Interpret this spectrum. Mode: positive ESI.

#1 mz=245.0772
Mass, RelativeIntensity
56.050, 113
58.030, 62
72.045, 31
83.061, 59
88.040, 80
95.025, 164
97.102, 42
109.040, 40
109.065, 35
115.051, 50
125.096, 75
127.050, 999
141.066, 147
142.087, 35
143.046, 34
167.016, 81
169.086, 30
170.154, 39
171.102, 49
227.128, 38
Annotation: Fragments with one fitting formula: 141.066 C6H9N2O2+, 127.050 C5H7N2O2+, 125.096 C8H13O+, 115.051 C4H7N2O2+, 95.025 C4H3N2O+. Formula: undetermined. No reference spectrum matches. RT 27.5 min.

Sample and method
Sample origin: Aspergillus terreus
Acquired on: Q Exactive
Study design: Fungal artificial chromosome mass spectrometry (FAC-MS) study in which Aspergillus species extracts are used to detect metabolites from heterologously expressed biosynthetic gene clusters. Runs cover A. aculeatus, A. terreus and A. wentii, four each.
Study: FAC-MS A terreus
